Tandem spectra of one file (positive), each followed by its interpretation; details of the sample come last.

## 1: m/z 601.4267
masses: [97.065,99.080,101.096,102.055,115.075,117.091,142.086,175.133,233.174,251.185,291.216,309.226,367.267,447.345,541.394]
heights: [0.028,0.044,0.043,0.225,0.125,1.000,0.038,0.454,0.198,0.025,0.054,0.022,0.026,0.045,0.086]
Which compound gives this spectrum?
By mass alone: 117.091 C6H13O2+, 115.075 C6H11O2+, 102.055 C4H8NO2+. Formula: undetermined. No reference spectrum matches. Retention 8.5 min.

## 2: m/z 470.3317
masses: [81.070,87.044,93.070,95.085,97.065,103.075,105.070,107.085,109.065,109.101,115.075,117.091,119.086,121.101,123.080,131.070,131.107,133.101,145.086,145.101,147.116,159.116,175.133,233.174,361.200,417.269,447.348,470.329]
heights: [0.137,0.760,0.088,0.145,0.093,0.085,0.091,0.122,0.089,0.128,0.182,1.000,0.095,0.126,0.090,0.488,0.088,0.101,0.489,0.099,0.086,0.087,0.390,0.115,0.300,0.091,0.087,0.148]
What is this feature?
C22H48NO9+; most likely C22H44O9 as [M+NH4]+. No structure assigned. This scan alone may not settle the call. Retention 8.5 min.
Peak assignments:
  81.070 = C6H9+
  87.044 = C4H7O2+
  93.070 = C7H9+
  95.085 = C7H11+
  97.065 = C6H9O+
  103.075 = C5H11O2+
  105.070 = C8H9+
  107.085 = C8H11+
  109.065 = C7H9O+
  109.101 = C8H13+
  115.075 = C6H11O2+
  117.091 = C6H13O2+
  119.086 = C9H11+
  123.080 = C8H11O+
  131.070 = C6H11O3+
  131.107 = C7H15O2+
  147.116 = C11H15+
  175.133 = C9H19O3+
  233.174 = C12H25O4+
  470.329 = precursor

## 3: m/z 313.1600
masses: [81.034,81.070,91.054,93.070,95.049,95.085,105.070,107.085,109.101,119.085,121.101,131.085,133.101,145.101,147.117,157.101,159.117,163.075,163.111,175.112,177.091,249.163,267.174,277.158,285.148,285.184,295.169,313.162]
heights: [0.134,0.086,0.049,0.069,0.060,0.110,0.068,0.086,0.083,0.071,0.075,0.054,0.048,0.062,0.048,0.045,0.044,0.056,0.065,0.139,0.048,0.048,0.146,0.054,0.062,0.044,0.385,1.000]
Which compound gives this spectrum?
By mass alone: 163.111 C11H15O+, 157.101 C12H13+, 147.117 C11H15+, 131.085 C10H11+, 119.085 C9H11+, 109.101 C8H13+, 107.085 C8H11+, 105.070 C8H9+, 95.085 C7H11+, 95.049 C6H7O+, 93.070 C7H9+, 91.054 C7H7+, 81.070 C6H9+, 81.034 C5H5O+. Formula: undetermined. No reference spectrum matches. Retention 8.8 min.

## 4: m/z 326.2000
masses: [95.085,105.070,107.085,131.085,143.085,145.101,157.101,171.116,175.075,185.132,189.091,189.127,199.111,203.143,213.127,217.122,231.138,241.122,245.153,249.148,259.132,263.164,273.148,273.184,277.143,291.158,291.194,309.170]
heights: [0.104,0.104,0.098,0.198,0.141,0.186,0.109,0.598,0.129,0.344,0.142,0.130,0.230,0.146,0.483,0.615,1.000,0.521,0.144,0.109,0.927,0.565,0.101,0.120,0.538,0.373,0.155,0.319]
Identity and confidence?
Likely calcium adduct ion: CaC16H32NO3+. Retention 8.8 min.

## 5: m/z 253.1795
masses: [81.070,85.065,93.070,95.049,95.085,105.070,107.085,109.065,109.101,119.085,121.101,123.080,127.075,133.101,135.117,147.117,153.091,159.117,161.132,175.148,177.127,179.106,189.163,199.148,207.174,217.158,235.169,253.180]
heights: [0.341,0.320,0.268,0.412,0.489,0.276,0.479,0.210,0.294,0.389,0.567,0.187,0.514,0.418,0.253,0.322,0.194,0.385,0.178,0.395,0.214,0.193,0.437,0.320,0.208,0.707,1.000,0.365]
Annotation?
[M+H]+ of C15H24O3; best candidate, uncertain: 7-methylidene-10-oxo-4-propan-2-ylundec-5-enoic acid, C=C(C=CC(CCC(=O)O)C(C)C)CCC(C)=O. Retention 8.8 min.
Peak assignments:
  81.070 = C6H9+ (loss of C9H16O3)
  85.065 = C5H9O+ (loss of C10H16O2)
  93.070 = C7H9+ (loss of C8H16O3)
  95.049 = C6H7O+ (loss of C9H18O2)
  95.085 = C7H11+ (loss of C8H14O3)
  105.070 = C8H9+ (loss of C7H16O3)
  107.085 = C8H11+ (loss of C7H14O3)
  109.065 = C7H9O+ (loss of C8H16O2)
  109.101 = C8H13+ (loss of C7H12O3)
  119.085 = C9H11+ (loss of C6H14O3)
  123.080 = C8H11O+ (loss of C7H14O2)
  127.075 = C7H11O2+ (loss of C8H14O)
  135.117 = C10H15+ (loss of C5H10O3)
  147.117 = C11H15+ (loss of C4H10O3)
  153.091 = C9H13O2+ (loss of C6H12O)
  161.132 = C12H17+ (loss of C3H8O3)
  175.148 = C13H19+ (loss of C2H6O3)
  177.127 = C12H17O+ (loss of C3H8O2)
  179.106 = C11H15O2+ (loss of C4H10O)
  189.163 = C14H21+ (loss of CH2O2 + H2O)
  199.148 = C15H19+ (loss of 3 H2O)
  207.174 = C14H23O+ (loss of CH2O2)
  217.158 = C15H21O+ (loss of 2 H2O)
  235.169 = C15H23O2+ (loss of H2O)
  253.180 = precursor
Candidates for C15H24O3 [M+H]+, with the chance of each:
  7-methylidene-10-oxo-4-propan-2-ylundec-5-enoic acid, C=C(C=CC(CCC(=O)O)C(C)C)CCC(C)=O (0.59)
  none of these (0.41)

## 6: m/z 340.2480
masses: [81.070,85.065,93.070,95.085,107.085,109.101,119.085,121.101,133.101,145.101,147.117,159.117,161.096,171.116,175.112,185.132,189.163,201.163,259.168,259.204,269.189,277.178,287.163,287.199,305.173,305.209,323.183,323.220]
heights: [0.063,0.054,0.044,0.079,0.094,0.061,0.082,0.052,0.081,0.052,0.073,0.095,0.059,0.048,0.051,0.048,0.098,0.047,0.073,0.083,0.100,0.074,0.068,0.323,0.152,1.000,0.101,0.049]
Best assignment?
C19H34NO4+; most likely C19H30O4 as [M+NH4]+. No structure assigned. Retention 8.5 min.

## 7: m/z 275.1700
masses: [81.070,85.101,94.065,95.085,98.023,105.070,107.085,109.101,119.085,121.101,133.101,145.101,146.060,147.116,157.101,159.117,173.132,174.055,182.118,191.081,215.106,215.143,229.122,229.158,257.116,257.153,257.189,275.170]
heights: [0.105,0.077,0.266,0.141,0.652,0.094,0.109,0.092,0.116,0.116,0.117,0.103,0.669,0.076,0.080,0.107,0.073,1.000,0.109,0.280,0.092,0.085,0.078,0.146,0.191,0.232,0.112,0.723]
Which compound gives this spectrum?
By mass alone: 98.023 C4H4NO2+, 94.065 C6H8N+. Formula: undetermined. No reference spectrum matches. Retention 8.7 min.

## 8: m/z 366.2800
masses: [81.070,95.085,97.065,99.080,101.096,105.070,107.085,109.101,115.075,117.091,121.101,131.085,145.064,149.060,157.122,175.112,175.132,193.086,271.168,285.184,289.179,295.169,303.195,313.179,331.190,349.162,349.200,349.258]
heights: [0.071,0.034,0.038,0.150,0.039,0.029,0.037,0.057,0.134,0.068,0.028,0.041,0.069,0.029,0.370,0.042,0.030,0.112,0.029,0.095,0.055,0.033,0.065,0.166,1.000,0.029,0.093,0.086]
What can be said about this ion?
By mass alone: 157.122 C9H17O2+, 117.091 C6H13O2+, 115.075 C6H11O2+, 109.101 C8H13+, 99.080 C6H11O+, 81.070 C6H9+. Formula: undetermined. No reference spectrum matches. Retention 8.3 min.

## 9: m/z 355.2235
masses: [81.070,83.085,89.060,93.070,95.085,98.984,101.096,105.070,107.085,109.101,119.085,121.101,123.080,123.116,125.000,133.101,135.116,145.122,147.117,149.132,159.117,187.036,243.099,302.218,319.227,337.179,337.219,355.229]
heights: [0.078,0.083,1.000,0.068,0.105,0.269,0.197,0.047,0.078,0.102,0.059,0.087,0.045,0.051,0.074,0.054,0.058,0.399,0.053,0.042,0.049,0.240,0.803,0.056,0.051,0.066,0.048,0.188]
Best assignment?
C16H36O6P+; most likely C16H35O6P as [M+H]+. No structure assigned. Likely class: Organic phosphoric acids and derivatives. Retention 8.9 min.
Peak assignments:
  81.070 = C6H9+
  83.085 = C6H11+
  89.060 = C4H9O2+
  93.070 = C7H9+
  95.085 = C7H11+
  98.984 = H4O4P+
  101.096 = C6H13O+
  105.070 = C8H9+
  107.085 = C8H11+
  109.101 = C8H13+
  119.085 = C9H11+
  123.080 = C8H11O+
  123.116 = C9H15+
  125.000 = C2H6O4P+
  135.116 = C10H15+
  145.122 = C8H17O2+
  147.117 = C11H15+
  149.132 = C11H17+
  187.036 = C4H12O6P+ (loss of C12H24)
  243.099 = C8H20O6P+ (loss of C8H16)
Candidates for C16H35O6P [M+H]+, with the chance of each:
  2-(2-butoxyethoxy)ethyl octyl hydrogen phosphate, CCCCCCCCOP(=O)(O)OCCOCCOCCCC (0.10)
  none of these (0.90)

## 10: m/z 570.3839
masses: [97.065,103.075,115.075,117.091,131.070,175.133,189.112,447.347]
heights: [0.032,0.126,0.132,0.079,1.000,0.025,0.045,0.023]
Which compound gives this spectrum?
Ranked ion formulas (unconfirmed): C27H56NO11+, score 0.62. Top candidate: [M+NH4]+ of C27H52O11. Under C27H56NO11+: main product ions: 189.112 C9H17O4+, 131.070 C6H11O3+, 117.091 C6H13O2+, 115.075 C6H11O2+, 103.075 C5H11O2+. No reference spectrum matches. Retention 8.8 min.

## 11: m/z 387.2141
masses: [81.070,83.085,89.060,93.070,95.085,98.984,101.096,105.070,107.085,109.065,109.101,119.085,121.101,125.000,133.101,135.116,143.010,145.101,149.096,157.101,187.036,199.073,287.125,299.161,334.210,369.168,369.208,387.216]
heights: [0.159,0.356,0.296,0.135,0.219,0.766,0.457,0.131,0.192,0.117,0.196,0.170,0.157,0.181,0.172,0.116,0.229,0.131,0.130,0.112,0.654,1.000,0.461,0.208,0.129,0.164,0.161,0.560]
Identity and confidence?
By mass alone: 157.101 C12H13+, 149.096 C10H13O+, 135.116 C10H15+, 119.085 C9H11+, 109.101 C8H13+, 109.065 C7H9O+, 107.085 C8H11+, 105.070 C8H9+, 101.096 C6H13O+, 95.085 C7H11+, 93.070 C7H9+, 89.060 C4H9O2+, 83.085 C6H11+, 81.070 C6H9+. Often a marker: 89.060 (polyethylene glycol unit); isomers are possible. Ranked ion formulas (unconfirmed): C16H36O8P+, score 0.18. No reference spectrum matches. Retention 8.3 min.

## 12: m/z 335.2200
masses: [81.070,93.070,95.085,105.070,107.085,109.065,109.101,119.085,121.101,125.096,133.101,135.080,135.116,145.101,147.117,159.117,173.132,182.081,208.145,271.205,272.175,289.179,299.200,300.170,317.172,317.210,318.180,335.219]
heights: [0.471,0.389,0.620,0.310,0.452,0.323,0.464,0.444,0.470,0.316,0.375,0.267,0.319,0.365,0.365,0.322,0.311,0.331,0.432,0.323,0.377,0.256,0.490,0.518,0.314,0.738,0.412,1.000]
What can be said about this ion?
Ion formula C20H31O4+; adduct and structure open. This scan alone may not settle the call. Retention 8.9 min.
Peak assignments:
  81.070 = C6H9+
  93.070 = C7H9+
  95.085 = C7H11+
  105.070 = C8H9+
  107.085 = C8H11+
  109.065 = C7H9O+
  109.101 = C8H13+
  119.085 = C9H11+
  125.096 = C8H13O+
  135.080 = C9H11O+
  135.116 = C10H15+
  147.117 = C11H15+ (loss of C9H16O4)
  173.132 = C13H17+ (loss of C7H14O4)
  208.145 = C13H20O2+•
  271.205 = C19H27O+ (loss of CH2O2 + H2O)
  289.179 = C18H25O3+ (loss of C2H6O)
  299.200 = C20H27O2+ (loss of 2 H2O)
  317.210 = C20H29O3+ (loss of H2O)
  335.219 = precursor
Candidates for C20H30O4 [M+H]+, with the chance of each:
  Phomactin A, CC1=CCCC2(C)OC3CC(C)C(C)(CC1)C1=C3C(O)(OC1)C2O (0.04)
  C=CC1(C)CC(O)C2(CCC3C(C)(C(=O)O)CCCC3(C)C2=O)C1 (0.03)
  none of these (0.93)

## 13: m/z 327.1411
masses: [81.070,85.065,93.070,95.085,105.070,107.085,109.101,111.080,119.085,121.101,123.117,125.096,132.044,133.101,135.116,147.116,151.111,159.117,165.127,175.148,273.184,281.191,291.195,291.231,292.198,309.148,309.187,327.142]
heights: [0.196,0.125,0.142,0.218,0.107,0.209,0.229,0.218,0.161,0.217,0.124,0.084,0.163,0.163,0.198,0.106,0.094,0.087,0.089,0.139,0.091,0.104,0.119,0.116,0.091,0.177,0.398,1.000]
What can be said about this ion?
C14H24NaO7+; most likely C14H24O7 as [M+Na]+. No structure assigned. Likely class: Carboxylic acids and derivatives. This ion alone may not settle the call. Retention 8.5 min.
Peak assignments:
  81.070 = C6H9+
  85.065 = C5H9O+
  93.070 = C7H9+
  95.085 = C7H11+
  105.070 = C8H9+
  107.085 = C8H11+
  109.101 = C8H13+
  111.080 = C7H11O+
  119.085 = C9H11+
  123.117 = C9H15+
  125.096 = C8H13O+
  135.116 = C10H15+ (loss of C4H9NaO7)
  147.116 = C11H15+ (loss of C3H9NaO7)
  151.111 = C10H15O+ (loss of C4H9NaO6)
  165.127 = C11H17O+ (loss of C3H7NaO6)
  175.148 = C13H19+ (loss of CH5NaO7)
  327.142 = precursor

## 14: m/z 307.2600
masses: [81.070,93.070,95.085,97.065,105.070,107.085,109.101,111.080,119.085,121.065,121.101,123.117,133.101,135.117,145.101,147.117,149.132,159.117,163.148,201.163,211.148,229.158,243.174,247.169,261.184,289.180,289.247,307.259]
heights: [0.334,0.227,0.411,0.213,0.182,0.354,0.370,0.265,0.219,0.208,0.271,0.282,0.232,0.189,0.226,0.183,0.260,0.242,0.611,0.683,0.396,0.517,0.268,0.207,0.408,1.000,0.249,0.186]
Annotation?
By mass alone: 107.085 C8H11+, 105.070 C8H9+, 97.065 C6H9O+, 95.085 C7H11+, 93.070 C7H9+, 81.070 C6H9+. Formula: undetermined. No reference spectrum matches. Retention 8.8 min.

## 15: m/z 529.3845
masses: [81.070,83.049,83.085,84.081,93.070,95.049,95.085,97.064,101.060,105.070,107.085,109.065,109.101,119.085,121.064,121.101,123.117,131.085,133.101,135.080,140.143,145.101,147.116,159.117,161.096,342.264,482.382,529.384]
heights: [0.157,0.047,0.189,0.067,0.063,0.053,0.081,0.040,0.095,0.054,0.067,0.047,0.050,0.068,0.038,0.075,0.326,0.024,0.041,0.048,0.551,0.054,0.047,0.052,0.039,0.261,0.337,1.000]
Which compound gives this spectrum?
C28H53N2O7+; most likely C28H52N2O7 as [M+H]+. No structure assigned. Retention 8.8 min.
Peak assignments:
  81.070 = C6H9+
  83.049 = C5H7O+
  83.085 = C6H11+
  84.081 = C5H10N+
  93.070 = C7H9+
  95.049 = C6H7O+
  95.085 = C7H11+
  97.064 = C6H9O+
  101.060 = C5H9O2+
  105.070 = C8H9+
  107.085 = C8H11+
  109.065 = C7H9O+
  109.101 = C8H13+
  119.085 = C9H11+
  121.064 = C8H9O+
  123.117 = C9H15+
  131.085 = C10H11+
  135.080 = C9H11O+
  140.143 = C9H18N+
  147.116 = C11H15+
  161.096 = C11H13O+
  342.264 = C19H36NO4+ (loss of C9H17NO3)
  529.384 = precursor

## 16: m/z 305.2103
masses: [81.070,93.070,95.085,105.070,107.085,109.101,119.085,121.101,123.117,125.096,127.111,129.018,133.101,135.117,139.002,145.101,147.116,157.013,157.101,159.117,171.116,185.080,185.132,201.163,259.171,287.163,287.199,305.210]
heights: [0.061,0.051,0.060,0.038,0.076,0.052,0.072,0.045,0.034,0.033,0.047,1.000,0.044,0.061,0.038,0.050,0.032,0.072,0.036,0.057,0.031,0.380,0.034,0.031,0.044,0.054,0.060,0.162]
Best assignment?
C19H29O3+; most likely C19H28O3 as [M+H]+. No structure assigned. Much of the strong signal is not assigned to this ion. Retention 8.5 min.

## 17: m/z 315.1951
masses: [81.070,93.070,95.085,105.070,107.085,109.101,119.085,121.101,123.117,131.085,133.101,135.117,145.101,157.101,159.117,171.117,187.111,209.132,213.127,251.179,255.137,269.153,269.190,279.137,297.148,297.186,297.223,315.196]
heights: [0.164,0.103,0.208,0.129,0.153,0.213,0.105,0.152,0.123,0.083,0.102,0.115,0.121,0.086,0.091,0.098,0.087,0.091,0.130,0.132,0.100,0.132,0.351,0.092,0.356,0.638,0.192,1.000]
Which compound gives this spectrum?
Ion formula C20H27O3+; adduct and structure open. Retention 8.9 min.
Peak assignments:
  81.070 = C6H9+
  93.070 = C7H9+
  95.085 = C7H11+
  105.070 = C8H9+
  107.085 = C8H11+
  109.101 = C8H13+
  119.085 = C9H11+ (loss of C11H16O3)
  123.117 = C9H15+ (loss of C11H12O3)
  131.085 = C10H11+ (loss of C10H16O3)
  135.117 = C10H15+ (loss of C10H12O3)
  157.101 = C12H13+ (loss of C8H14O3)
  171.117 = C13H15+ (loss of C7H12O3)
  187.111 = C13H15O+ (loss of C7H12O2)
  209.132 = C16H17+ (loss of C4H10O3)
  213.127 = C15H17O+ (loss of C5H10O2)
  251.179 = C19H23+ (loss of CH2O2 + H2O)
  255.137 = C17H19O2+ (loss of C3H8O)
  269.153 = C18H21O2+ (loss of C2H6O)
  269.190 = C19H25O+ (loss of CH2O2)
  315.196 = precursor

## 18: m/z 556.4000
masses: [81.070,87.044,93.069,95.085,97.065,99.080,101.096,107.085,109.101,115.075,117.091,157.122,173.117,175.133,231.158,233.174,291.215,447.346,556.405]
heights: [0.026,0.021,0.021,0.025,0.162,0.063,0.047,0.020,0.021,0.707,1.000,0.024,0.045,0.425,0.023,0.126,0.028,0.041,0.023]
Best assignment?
Ranked ion formulas (unconfirmed): C34H54NO5+, score 0.63. Under C34H54NO5+: peaks explained: 447.346 C28H47O4+, 233.174 C12H25O4+, 175.133 C9H19O3+, 173.117 C9H17O3+, 117.091 C6H13O2+, 115.075 C6H11O2+, 101.096 C6H13O+, 99.080 C6H11O+, 97.065 C6H9O+. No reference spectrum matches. Retention 8.6 min.

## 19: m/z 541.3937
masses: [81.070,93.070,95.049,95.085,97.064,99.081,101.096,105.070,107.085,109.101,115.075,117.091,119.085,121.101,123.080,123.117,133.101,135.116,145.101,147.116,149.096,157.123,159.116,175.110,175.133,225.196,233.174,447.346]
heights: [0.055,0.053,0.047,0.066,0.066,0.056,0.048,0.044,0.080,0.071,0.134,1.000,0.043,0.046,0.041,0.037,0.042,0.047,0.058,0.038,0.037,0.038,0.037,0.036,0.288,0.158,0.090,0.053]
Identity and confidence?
[M+H]+ of C27H56O10; best candidate, uncertain: PPG (9), CC(O)COC(C)COC(C)COC(C)COC(C)COC(C)COC(C)COC(C)COC(C)CO. Likely class: Organooxygen compounds. Retention 8.4 min.
Peak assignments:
  81.070 = C6H9+
  93.070 = C7H9+
  95.049 = C6H7O+
  95.085 = C7H11+
  97.064 = C6H9O+
  99.081 = C6H11O+
  101.096 = C6H13O+
  105.070 = C8H9+
  107.085 = C8H11+
  109.101 = C8H13+
  115.075 = C6H11O2+
  117.091 = C6H13O2+
  119.085 = C9H11+
  123.080 = C8H11O+
  135.116 = C10H15+
  175.133 = C9H19O3+
  233.174 = C12H25O4+
Candidates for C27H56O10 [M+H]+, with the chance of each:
  PPG (9), CC(O)COC(C)COC(C)COC(C)COC(C)COC(C)COC(C)COC(C)COC(C)CO (0.63)
  none of these (0.37)
